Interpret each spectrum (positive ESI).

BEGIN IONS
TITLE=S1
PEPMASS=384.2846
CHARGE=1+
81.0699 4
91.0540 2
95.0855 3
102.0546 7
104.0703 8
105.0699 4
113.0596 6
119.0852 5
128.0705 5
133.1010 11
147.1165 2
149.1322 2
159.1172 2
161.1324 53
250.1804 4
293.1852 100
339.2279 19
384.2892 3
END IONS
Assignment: Best ion formula, uncertain: C20H38N3O4+. This ion alone may not settle the call. Much of the strong signal is not assigned to this ion. It comes off at 254 s.

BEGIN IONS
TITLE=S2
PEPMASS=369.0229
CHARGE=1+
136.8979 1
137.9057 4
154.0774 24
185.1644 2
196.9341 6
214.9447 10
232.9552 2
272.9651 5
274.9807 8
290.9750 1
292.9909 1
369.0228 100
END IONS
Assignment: Reads as inorganic or metal-containing ion. It comes off at 252 s.

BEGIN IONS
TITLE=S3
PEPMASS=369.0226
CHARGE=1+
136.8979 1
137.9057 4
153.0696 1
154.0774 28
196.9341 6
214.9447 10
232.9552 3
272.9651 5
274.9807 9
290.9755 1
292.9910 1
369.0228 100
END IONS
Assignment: Reads as inorganic or metal-containing ion. It comes off at 258 s.

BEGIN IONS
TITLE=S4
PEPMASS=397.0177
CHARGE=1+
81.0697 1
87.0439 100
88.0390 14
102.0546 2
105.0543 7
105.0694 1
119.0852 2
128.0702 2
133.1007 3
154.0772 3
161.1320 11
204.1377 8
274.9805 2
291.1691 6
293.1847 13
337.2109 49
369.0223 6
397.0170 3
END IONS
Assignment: Small ions: 161.1320 C12H17+, 105.0543 C4H9O3+, 88.0390 C3H6NO2+, 87.0439 C4H7O2+. No confident formula. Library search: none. It comes off at 252 s.

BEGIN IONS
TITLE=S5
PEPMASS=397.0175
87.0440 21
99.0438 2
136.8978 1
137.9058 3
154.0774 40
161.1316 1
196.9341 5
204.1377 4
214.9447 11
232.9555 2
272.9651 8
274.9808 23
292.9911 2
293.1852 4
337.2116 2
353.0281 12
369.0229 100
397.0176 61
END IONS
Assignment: Losses from the precursor: CO to 369.0229, CO2 to 353.0281. Small ions: 87.0440 C4H7O2+. Candidate ion formulas, none certain: C19H14BrN2O3+, score 0.15. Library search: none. It comes off at 261 s.

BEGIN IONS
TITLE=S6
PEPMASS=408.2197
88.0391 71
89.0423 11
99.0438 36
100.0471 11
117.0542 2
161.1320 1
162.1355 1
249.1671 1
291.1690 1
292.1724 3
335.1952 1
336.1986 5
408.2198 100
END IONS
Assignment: Likely formula C21H30N2O6 ([M+H]+, ion C21H31N2O6+). The selected precursor is its M+1 isotope peak. It comes off at 258 s.

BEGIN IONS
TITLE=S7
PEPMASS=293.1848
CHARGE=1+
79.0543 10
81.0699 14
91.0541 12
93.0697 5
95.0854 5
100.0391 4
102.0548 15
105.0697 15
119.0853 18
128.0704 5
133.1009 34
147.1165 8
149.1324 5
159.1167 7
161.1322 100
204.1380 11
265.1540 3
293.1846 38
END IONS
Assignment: Best ion formula, uncertain: C16H25N2O3+. It comes off at 259 s.
Peak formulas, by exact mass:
79.0543 = C6H7+
81.0699 = C6H9+
91.0541 = C7H7+
93.0697 = C7H9+
95.0854 = C7H11+
102.0548 = C4H8NO2+
105.0697 = C8H9+
119.0853 = C9H11+
128.0704 = C6H10NO2+
133.1009 = C10H13+
147.1165 = C11H15+
149.1324 = C11H17+
159.1167 = C12H15+
161.1322 = C12H17+
204.1380 = C13H18NO+ (loss of C3H7NO2)
293.1846 = C16H25N2O3+ (precursor)

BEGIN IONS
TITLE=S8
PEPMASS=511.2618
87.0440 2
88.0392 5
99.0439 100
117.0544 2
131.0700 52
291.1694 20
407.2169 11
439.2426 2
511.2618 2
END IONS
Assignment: Small ions: 131.0700 C6H11O3+, 99.0439 C5H7O2+, 88.0392 C3H6NO2+. Candidate ion formulas, none certain: C25H39N2O9+, score 0.11. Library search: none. It comes off at 261 s.

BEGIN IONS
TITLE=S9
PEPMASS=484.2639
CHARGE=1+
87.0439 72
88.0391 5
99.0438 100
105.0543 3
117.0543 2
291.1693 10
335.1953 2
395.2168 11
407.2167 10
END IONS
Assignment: Likely formula C23H34N2O8 ([M+NH4]+, ion C23H38N3O8+). It comes off at 255 s.
Peak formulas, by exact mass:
87.0439 = C4H7O2+
88.0391 = C3H6NO2+
99.0438 = C5H7O2+
291.1693 = C16H23N2O3+
395.2168 = C20H31N2O6+ (loss of C3H7NO2)
407.2167 = C21H31N2O6+ (loss of C2H7NO2)

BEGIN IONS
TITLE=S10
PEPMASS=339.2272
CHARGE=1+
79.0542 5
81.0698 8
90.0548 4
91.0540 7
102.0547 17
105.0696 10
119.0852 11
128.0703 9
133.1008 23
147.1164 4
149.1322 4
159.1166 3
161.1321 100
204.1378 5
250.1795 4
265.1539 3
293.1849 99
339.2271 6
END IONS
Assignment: Likely formula C18H30N2O4 ([M+H]+, ion C18H31N2O4+). It comes off at 255 s.
Peak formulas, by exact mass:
79.0542 = C6H7+
81.0698 = C6H9+
90.0548 = C3H8NO2+
91.0540 = C7H7+
102.0547 = C4H8NO2+
105.0696 = C8H9+
119.0852 = C9H11+
128.0703 = C6H10NO2+
133.1008 = C10H13+
147.1164 = C11H15+
161.1321 = C12H17+
204.1378 = C13H18NO+
250.1795 = C15H24NO2+ (loss of C3H7NO2)
293.1849 = C16H25N2O3+ (loss of C2H6O)
339.2271 = C18H31N2O4+ (precursor)

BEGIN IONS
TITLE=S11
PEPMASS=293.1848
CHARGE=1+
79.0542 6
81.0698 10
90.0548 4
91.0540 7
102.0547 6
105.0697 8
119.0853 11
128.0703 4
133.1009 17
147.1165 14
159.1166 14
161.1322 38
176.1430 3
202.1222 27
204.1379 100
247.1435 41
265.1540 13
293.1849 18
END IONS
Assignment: Best ion formula, uncertain: C16H25N2O3+. It comes off at 265 s.
Peak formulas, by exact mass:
79.0542 = C6H7+
81.0698 = C6H9+
91.0540 = C7H7+
102.0547 = C4H8NO2+
105.0697 = C8H9+
119.0853 = C9H11+
133.1009 = C10H13+
147.1165 = C11H15+
159.1166 = C12H15+
161.1322 = C12H17+
202.1222 = C13H16NO+ (loss of C3H9NO2)
204.1379 = C13H18NO+ (loss of C3H7NO2)
247.1435 = C14H19N2O2+ (loss of C2H6O)
265.1540 = C14H21N2O3+ (loss of C2H4)
293.1849 = C16H25N2O3+ (precursor)

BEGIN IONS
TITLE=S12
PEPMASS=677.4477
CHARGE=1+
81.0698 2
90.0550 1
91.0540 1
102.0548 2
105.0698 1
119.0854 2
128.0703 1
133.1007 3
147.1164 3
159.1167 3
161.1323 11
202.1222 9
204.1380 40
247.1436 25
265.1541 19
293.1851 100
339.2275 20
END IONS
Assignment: Small ions: 161.1323 C12H17+. Candidate ion formulas, none certain: C36H61N4O8+, score 0.10. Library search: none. It comes off at 264 s.

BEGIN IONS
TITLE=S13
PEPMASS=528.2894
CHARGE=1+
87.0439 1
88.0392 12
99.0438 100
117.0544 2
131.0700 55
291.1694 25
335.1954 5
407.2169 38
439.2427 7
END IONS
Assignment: Small ions: 131.0700 C6H11O3+, 99.0438 C5H7O2+, 88.0392 C3H6NO2+. Candidate ion formulas, none certain: C25H42N3O9+, score 0.14. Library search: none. It comes off at 259 s.

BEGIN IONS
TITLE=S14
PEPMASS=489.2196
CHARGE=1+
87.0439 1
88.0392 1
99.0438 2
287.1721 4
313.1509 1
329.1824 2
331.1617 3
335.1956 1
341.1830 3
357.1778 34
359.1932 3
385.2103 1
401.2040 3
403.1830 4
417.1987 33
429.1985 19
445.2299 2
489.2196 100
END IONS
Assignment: Likely formula C23H34N2O8 ([M+Na]+, ion C23H34N2NaO8+). Class: Carboxylic acids and derivatives. It comes off at 256 s.
Peak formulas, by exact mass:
99.0438 = C5H7O2+
287.1721 = C15H24N2NaO2+
329.1824 = C17H26N2NaO3+
331.1617 = C16H24N2NaO4+
341.1830 = C18H26N2NaO3+
357.1778 = C18H26N2NaO4+
359.1932 = C18H28N2NaO4+
401.2040 = C20H30N2NaO5+ (loss of C3H4O3)
403.1830 = C19H28N2NaO6+ (loss of C4H6O2)
417.1987 = C20H30N2NaO6+ (loss of C3H4O2)
429.1985 = C21H30N2NaO6+ (loss of C2H4O2)
445.2299 = C22H34N2NaO6+ (loss of CO2)
489.2196 = C23H34N2NaO8+ (precursor)

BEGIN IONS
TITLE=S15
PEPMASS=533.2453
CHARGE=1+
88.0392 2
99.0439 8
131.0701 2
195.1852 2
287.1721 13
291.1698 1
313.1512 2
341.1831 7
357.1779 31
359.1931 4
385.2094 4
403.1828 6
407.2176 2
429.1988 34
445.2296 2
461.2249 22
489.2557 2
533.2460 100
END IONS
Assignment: Best ion formula, uncertain: C25H38N2NaO9+. It comes off at 262 s.
Peak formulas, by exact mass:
88.0392 = C3H6NO2+
99.0439 = C5H7O2+
131.0701 = C6H11O3+
195.1852 = C12H23N2+
287.1721 = C15H24N2NaO2+
291.1698 = C16H23N2O3+
313.1512 = C16H22N2NaO3+
341.1831 = C18H26N2NaO3+
357.1779 = C18H26N2NaO4+
359.1931 = C18H28N2NaO4+
385.2094 = C20H30N2NaO4+
403.1828 = C19H28N2NaO6+
429.1988 = C21H30N2NaO6+
445.2296 = C22H34N2NaO6+ (loss of C3H4O3)
461.2249 = C22H34N2NaO7+ (loss of C3H4O2)
489.2557 = C24H38N2NaO7+ (loss of CO2)
533.2460 = C25H38N2NaO9+ (precursor)

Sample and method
Species: Homo sapiens
MS platform: Q Exactive
Preparation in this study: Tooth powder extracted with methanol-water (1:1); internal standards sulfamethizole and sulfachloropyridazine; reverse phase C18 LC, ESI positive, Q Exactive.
Extract: methanol-water (1:1)
Clinical group: no disease reported
Method: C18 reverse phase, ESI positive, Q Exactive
Material: tooth powder
Project: phase2 1000 teeth
